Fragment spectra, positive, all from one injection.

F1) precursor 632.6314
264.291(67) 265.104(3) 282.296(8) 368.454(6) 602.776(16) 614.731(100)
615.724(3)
Ion formula C42H82NO2+; adduct and structure open. This scan alone may not settle the call. Much of the strong signal is not assigned to this ion. RT 63.2 min.

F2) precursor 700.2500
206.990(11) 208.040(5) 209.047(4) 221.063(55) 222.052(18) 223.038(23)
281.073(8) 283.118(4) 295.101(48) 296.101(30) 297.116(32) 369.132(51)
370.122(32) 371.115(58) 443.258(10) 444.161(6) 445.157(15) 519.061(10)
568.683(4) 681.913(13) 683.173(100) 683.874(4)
Reads as siloxane background ion. This scan alone may not settle the call. Estimated probability 0.93. RT 63.3 min.

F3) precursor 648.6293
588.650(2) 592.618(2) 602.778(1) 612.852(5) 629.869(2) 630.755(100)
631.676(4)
Tentative composition C42H82NO3+. Another ion of the same compound would help confirm this. Much of the strong signal is not assigned to this ion. RT 63.4 min.

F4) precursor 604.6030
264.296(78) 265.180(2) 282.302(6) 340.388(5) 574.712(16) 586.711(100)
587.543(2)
Ion formula C40H78NO2+; adduct and structure open. This scan alone may not settle the call. Much of the strong signal is not assigned to this ion. RT 63.4 min.

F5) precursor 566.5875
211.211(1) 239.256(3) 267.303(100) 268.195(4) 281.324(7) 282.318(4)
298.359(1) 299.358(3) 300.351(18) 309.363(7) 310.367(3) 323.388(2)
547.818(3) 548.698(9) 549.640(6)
Tentative composition C37H76NO2+. This scan alone may not settle the call. Estimated probability 0.89. RT 63.4 min.
Fragment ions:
267.303 C19H39+

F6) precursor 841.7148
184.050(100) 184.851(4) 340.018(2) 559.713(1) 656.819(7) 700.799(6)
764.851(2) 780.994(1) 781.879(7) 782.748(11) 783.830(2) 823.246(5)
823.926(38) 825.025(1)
[M+H]+ of SM 44:2;O2, C49H97N2O6P. This scan alone may not settle the call. Estimated probability 0.93. RT 63.5 min.

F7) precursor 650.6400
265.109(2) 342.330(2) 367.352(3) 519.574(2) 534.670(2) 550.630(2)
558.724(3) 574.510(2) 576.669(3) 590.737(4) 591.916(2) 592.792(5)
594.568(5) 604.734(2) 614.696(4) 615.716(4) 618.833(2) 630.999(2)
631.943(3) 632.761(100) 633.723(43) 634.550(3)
Tentative composition C42H84NO3+. This scan alone may not settle the call. Much of the strong signal is not assigned to this ion. RT 63.5 min.

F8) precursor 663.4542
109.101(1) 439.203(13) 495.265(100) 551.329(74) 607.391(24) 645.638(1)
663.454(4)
Likely Tris(2,4-di-tert-butylphenyl)phosphate, CC(C)(C)c1ccc(OP(=O)(Oc2ccc(C(C)(C)C)cc2C(C)(C)C)Oc2ccc(C(C)(C)C)cc2C(C)(C)C)c(C(C)(C)C)c1 or a close isomer (C42H63O4P, [M+H]+). Likely class: Organic phosphoric acids and derivatives. Estimated probability 0.75. RT 63.6 min.
Fragment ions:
439.203 C26H32O4P+
495.265 C30H40O4P+ (loss of C12H24)
551.329 C34H48O4P+ (loss of C8H16)
607.391 C38H56O4P+ (loss of C4H8)
663.454 precursor
Ranked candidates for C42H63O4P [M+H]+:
0.40 Tris(2,4-di-tert-butylphenyl)phosphate, CC(C)(C)c1ccc(OP(=O)(Oc2ccc(C(C)(C)C)cc2C(C)(C)C)Oc2ccc(C(C)(C)C)cc2C(C)(C)C)c(C(C)(C)C)c1
0.04 tris(3,5-ditert-butylphenyl) phosphate, CC(C)(C)c1cc(OP(=O)(Oc2cc(C(C)(C)C)cc(C(C)(C)C)c2)Oc2cc(C(C)(C)C)cc(C(C)(C)C)c2)cc(C(C)(C)C)c1
0.56 something else

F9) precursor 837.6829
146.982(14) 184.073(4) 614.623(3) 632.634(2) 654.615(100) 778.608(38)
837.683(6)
Likely the lipid SM 42:1;O2 (C47H95N2O6P, [M+Na]+). Estimated probability 0.83. RT 63.6 min.
Fragment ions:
778.608 C44H86NNaO6P+ (loss of C3H9N)
837.683 precursor

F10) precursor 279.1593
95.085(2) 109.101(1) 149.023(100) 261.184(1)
Tentatively Dibutyl phthalate, CCCCOC(=O)c1ccccc1C(=O)OCCCC or a related isomer (C16H22O4, [M+H]+). Likely class: Benzene and substituted derivatives. Estimated probability 0.52. RT 63.6 min.
Fragment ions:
149.023 C8H5O3+ (loss of C8H18O)
Ranked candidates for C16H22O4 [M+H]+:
0.52 Dibutyl phthalate, CCCCOC(=O)c1ccccc1C(=O)OCCCC
0.07 Diisobutyl phthalate, CC(C)COC(=O)c1ccccc1C(=O)OCC(C)C
0.05 MEHP, CCCCC(CC)COC(=O)c1ccccc1C(=O)O
0.36 something else

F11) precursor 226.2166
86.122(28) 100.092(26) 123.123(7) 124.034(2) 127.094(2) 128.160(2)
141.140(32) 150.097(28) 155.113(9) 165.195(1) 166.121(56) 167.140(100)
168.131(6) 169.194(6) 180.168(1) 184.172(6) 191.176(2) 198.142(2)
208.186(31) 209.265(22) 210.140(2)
Fragments with one fitting formula: 169.194 C12H25+. Formula: undetermined. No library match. RT 63.8 min.

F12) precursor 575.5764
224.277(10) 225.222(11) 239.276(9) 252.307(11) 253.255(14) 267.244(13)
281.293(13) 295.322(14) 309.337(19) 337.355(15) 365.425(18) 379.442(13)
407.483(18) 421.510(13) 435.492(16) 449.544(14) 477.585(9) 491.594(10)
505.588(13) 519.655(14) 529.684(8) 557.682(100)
Tentative composition C39H75O2+. Another ion of the same compound would help confirm this. Much of the strong signal is not assigned to this ion. RT 63.9 min.

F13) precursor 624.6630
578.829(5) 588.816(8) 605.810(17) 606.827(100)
Reads as inorganic or metal-containing ion. This scan alone may not settle the call. Estimated probability 0.78. RT 63.9 min.

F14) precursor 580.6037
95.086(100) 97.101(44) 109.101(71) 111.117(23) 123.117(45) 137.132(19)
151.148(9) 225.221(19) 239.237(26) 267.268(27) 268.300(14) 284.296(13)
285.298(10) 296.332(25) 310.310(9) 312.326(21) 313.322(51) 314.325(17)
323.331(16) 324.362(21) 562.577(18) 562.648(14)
Ion C38H78NO2+, likely [M+H]+ of C38H77NO2; structure open. This scan alone may not settle the call. Estimated probability 0.75. RT 64.0 min.
Fragment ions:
95.086 C7H11+
97.101 C7H13+
109.101 C8H13+
111.117 C8H15+
123.117 C9H15+
137.132 C10H17+
151.148 C11H19+
225.221 C15H29O+
239.237 C16H31O+
267.268 C18H35O+
268.300 C18H38N+
284.296 C18H38NO+
296.332 C20H42N+
310.310 C20H40NO+
312.326 C20H42NO+
323.331 C22H43O+
324.362 C22H46N+

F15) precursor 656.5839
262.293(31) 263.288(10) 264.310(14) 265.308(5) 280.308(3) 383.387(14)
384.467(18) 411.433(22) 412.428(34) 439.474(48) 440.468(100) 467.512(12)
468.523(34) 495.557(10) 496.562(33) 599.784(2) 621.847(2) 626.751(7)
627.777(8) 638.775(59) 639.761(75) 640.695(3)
Tentative composition C39H78NO6+. This scan alone may not settle the call. RT 64.1 min.

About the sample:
Species: Homo sapiens
Mass spectrometer: LTQ Orbitrap Velos
Preparation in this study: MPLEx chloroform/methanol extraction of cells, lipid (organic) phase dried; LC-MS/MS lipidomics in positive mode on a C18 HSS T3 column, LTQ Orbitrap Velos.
This injection: method: lipidomics LC-MS/MS, HSST3 column, positive mode; treatment: mock infection (control); time: 48 h; material: primary lung fibroblasts
Dataset: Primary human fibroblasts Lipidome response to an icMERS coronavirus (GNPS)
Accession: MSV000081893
